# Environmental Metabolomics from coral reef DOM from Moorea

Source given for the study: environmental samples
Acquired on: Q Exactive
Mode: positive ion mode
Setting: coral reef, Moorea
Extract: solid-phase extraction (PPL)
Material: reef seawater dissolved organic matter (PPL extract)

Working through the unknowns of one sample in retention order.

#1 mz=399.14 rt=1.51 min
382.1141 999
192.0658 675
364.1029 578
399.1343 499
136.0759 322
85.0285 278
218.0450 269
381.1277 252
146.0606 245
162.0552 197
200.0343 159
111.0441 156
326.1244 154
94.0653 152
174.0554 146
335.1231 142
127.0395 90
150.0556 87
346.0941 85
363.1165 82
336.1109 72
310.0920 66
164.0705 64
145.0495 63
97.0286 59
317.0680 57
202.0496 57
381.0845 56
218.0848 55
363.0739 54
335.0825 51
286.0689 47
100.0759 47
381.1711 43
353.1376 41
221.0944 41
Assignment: Low-mass fragments fit 136.0759 C8H10NO+, 127.0395 C6H7O3+, 111.0441 C6H7O2+, 97.0286 C5H5O2+, 94.0653 C6H8N+, 85.0285 C4H5O2+. Formula: undetermined. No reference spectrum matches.

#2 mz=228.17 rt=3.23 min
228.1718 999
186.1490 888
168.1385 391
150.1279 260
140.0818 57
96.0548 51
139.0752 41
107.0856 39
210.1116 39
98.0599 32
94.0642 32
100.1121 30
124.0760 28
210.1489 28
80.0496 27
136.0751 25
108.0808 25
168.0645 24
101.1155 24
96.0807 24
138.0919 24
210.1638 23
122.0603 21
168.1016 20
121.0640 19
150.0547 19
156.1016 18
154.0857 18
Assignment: Low-mass fragments fit 168.1385 C10H18NO+, 150.1279 C10H16N+, 140.0818 C6H10N3O+. Formula: undetermined. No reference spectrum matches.

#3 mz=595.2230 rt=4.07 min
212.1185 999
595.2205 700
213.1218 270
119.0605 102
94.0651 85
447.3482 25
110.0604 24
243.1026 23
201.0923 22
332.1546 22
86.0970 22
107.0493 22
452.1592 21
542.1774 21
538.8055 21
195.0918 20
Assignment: Low-mass fragments fit 119.0605 C7H7N2+, 94.0651 C6H8N+. Formula: undetermined. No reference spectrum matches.

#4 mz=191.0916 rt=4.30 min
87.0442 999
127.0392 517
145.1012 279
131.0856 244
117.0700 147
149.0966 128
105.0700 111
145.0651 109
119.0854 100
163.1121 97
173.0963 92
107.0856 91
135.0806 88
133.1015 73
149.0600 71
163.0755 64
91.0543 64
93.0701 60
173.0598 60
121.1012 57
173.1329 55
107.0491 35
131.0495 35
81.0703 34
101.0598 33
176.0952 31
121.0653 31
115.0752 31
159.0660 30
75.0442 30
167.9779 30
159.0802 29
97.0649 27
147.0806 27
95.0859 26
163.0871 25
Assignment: Low-mass fragments fit 121.1012 C9H13+, 87.0442 C4H7O2+. Formula: undetermined. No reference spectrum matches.

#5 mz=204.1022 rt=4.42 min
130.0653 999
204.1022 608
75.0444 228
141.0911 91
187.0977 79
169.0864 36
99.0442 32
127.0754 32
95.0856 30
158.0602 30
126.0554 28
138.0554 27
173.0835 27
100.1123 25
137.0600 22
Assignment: Low-mass fragments fit 130.0653 C9H8N+. Formula: undetermined. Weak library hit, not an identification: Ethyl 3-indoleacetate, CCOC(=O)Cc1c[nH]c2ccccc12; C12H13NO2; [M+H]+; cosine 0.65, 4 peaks.

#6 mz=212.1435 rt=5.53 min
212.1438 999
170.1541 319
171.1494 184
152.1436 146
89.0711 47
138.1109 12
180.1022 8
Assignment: Formula: undetermined. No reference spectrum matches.

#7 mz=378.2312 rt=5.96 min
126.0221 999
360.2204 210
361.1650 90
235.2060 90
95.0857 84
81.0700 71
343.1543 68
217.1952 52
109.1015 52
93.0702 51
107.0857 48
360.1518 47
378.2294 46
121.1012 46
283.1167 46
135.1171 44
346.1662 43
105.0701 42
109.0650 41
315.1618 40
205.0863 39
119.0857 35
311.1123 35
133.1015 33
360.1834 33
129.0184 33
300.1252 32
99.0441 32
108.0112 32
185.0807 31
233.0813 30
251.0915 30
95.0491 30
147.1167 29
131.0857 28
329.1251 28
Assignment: Low-mass fragments fit 109.1015 C8H13+, 95.0857 C7H11+, 93.0702 C7H9+, 81.0700 C6H9+. Formula: undetermined. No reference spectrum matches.

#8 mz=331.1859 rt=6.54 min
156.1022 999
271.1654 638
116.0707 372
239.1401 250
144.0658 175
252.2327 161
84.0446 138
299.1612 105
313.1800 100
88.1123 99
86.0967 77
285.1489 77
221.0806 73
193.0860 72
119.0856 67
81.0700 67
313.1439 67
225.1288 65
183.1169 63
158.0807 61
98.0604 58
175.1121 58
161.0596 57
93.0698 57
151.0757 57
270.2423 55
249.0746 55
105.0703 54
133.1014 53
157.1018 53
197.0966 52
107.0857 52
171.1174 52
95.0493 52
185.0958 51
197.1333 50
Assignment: Low-mass fragments fit 171.1174 C13H15+, 157.1018 C12H13+, 156.1022 C8H14NO2+, 144.0658 C6H10NO3+, 133.1014 C10H13+, 119.0856 C9H11+, 116.0707 C5H10NO2+, 107.0857 C8H11+, 105.0703 C8H9+, 98.0604 C5H8NO+, 95.0493 C6H7O+, 93.0698 C7H9+, 88.1123 C5H14N+, 86.0967 C5H12N+, 84.0446 C4H6NO+, 81.0700 C6H9+. Formula: undetermined. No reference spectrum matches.

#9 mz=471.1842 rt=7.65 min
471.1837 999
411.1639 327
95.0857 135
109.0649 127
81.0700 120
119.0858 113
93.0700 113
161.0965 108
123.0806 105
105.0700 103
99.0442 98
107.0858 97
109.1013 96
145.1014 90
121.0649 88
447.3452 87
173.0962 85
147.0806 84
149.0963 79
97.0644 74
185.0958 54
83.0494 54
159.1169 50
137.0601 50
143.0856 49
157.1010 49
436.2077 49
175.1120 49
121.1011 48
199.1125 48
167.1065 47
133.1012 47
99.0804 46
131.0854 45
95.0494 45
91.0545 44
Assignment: Low-mass fragments fit 159.1169 C12H15+, 157.1010 C12H13+, 149.0963 C10H13O+, 145.1014 C11H13+, 143.0856 C11H11+, 137.0601 C8H9O2+, 133.1012 C10H13+, 131.0854 C10H11+, 123.0806 C8H11O+, 121.1011 C9H13+, 121.0649 C8H9O+, 119.0858 C9H11+, 109.1013 C8H13+, 109.0649 C7H9O+, 107.0858 C8H11+, 105.0700 C8H9+, 99.0804 C6H11O+, 99.0442 C5H7O2+, 95.0857 C7H11+, 95.0494 C6H7O+, 93.0700 C7H9+, 91.0545 C7H7+, 83.0494 C5H7O+, 81.0700 C6H9+. Formula: undetermined. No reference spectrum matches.

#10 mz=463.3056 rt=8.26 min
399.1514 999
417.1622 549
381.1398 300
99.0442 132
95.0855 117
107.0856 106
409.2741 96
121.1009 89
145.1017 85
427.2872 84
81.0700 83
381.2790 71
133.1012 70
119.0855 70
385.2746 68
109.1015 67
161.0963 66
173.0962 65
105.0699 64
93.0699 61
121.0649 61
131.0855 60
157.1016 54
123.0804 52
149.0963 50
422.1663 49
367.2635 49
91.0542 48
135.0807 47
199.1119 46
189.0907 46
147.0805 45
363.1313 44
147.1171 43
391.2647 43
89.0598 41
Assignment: Low-mass fragments fit 157.1016 C12H13+, 149.0963 C10H13O+, 145.1017 C11H13+, 133.1012 C10H13+, 131.0855 C10H11+, 123.0804 C8H11O+, 121.1009 C9H13+, 121.0649 C8H9O+, 119.0855 C9H11+, 109.1015 C8H13+, 107.0856 C8H11+, 105.0699 C8H9+, 99.0442 C5H7O2+, 95.0855 C7H11+, 93.0699 C7H9+, 81.0700 C6H9+. Formula: undetermined. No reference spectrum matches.

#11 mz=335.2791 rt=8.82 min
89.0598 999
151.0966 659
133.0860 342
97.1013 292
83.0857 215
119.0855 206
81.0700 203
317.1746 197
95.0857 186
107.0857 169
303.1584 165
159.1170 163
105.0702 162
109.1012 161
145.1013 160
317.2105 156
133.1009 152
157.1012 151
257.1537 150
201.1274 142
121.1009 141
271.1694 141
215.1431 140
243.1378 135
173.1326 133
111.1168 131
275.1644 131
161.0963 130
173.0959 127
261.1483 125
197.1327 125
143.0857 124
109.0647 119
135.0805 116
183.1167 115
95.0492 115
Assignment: Low-mass fragments fit 135.0805 C9H11O+, 133.1009 C10H13+, 133.0860 C6H13O3+, 121.1009 C9H13+, 119.0855 C9H11+, 111.1168 C8H15+, 109.1012 C8H13+, 109.0647 C7H9O+, 107.0857 C8H11+, 105.0702 C8H9+, 97.1013 C7H13+, 95.0857 C7H11+, 95.0492 C6H7O+, 89.0598 C4H9O2+, 83.0857 C6H11+, 81.0700 C6H9+. Formula: undetermined. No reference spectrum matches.

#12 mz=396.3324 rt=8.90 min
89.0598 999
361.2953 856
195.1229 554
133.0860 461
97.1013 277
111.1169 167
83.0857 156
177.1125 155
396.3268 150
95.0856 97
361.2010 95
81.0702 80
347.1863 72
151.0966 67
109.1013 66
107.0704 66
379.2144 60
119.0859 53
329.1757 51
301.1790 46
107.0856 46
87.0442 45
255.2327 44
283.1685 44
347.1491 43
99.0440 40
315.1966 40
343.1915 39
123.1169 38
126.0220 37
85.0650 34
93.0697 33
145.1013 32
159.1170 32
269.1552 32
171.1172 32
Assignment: Low-mass fragments fit 133.0860 C6H13O3+, 119.0859 C9H11+, 111.1169 C8H15+, 109.1013 C8H13+, 107.0704 C4H11O3+, 97.1013 C7H13+, 95.0856 C7H11+, 89.0598 C4H9O2+, 83.0857 C6H11+, 81.0702 C6H9+. Formula: undetermined. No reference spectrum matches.

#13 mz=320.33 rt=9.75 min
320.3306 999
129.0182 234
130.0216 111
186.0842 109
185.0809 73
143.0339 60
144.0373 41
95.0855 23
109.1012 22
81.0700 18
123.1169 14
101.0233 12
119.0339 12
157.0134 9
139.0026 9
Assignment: Low-mass fragments fit 123.1169 C9H15+, 109.1012 C8H13+, 101.0233 C4H5O3+, 95.0855 C7H11+, 81.0700 C6H9+. Formula: undetermined. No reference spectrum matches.

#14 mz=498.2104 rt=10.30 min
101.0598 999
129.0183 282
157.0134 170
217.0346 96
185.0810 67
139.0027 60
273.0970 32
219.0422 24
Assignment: Low-mass fragments fit 157.0134 C6H5O5+, 101.0598 C5H9O2+. Formula: undetermined. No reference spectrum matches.

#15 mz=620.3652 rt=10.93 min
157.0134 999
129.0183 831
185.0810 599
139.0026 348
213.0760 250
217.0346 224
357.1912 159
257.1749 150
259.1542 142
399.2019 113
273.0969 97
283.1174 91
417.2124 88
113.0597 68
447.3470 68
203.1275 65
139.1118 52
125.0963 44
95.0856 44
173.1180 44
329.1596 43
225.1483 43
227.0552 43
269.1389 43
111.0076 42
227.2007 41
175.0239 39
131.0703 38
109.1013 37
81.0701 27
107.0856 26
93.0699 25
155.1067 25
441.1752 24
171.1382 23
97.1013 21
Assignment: Low-mass fragments fit 157.0134 C6H5O5+, 139.1118 C9H15O+, 113.0597 C6H9O2+. Formula: undetermined. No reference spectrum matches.
